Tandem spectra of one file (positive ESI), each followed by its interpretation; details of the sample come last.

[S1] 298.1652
strong (>30%): 298.1661 [precursor]
medium (5-30%): 126.0551 [C6H8NO2+] 186.1127 [C9H16NO3+] 280.1563 280.1911 281.1129
weak (<5%): 168.1018 [C9H14NO2+] 238.1439 [C13H20NO3+ loss of C2H4O2] 280.0783 280.1217
Ion formula probably C15H24NO5+. It comes off at 0.7 min.

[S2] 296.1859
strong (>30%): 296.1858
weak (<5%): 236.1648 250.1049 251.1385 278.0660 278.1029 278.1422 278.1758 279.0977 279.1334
Ion formula probably C16H26NO4+. It comes off at 0.7 min.

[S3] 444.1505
strong (>30%): 317.1025 [C17H17O6+] 345.0970 [C18H17O7+ loss of CH9NO4] 345.1345 363.1078 [C18H19O8+ loss of CH7NO3] 373.0892 381.1199 391.1020 [C19H19O9+ loss of 2 H2O + NH3] 391.1415 409.1115 427.1225
Likely formula C19H22O11 ([M+NH4]+, ion C19H26NO11+). It comes off at 0.7 min.

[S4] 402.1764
strong (>30%): 303.0863 [C16H15O6+ loss of C2H13NO3] 321.0972 [C16H17O7+ loss of C2H11NO2] 331.0870 331.1125 339.1058 349.0916 349.1287 [C18H21O7+ loss of 2 H2O + NH3] 367.1026 367.1403 [C18H23O8+ loss of H2O + NH3] 385.1111
Likely formula C18H24O9 ([M+NH4]+, ion C18H28NO9+). It comes off at 2.0 min.

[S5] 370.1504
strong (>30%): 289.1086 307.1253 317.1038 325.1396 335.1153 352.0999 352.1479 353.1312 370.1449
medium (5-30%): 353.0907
Formula: undetermined. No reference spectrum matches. It comes off at 2.1 min.

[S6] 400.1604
strong (>30%): 301.1081 [C17H17O5+ loss of CH9NO4] 319.1187 [C17H19O6+ loss of CH7NO3] 329.1030 [C18H17O6+ loss of H9NO3] 337.1300 347.0766 347.1135 [C18H19O7+ loss of 2 H2O + NH3] 365.0876 365.1252 383.0989 383.1427
Composition C18H26NO9+; not identified further. It comes off at 2.2 min.

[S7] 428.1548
strong (>30%): 130.1591 301.1071 [C17H17O5+] 329.1025 [C18H17O6+ loss of CH9NO4] 347.1135 [C18H19O7+ loss of CH7NO3] 357.0975 [C19H17O7+ loss of H9NO3] 375.1092 393.1205 411.1346
medium (5-30%): 365.1256 393.0808
Composition C19H26NO10+; not identified further. It comes off at 2.2 min.

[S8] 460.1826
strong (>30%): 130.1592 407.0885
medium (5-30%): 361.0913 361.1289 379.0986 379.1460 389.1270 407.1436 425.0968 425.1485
By mass alone: 130.1592 C8H20N+. Formula: undetermined. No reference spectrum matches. It comes off at 2.8 min.

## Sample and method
Source given for the study: Ocean Environmental Samples
MS platform: Q Exactive
Method: Q Exactive LC-MS
Dataset: 220420 PlumesBlooms EnvMetabOrbi
Tags: Ocean
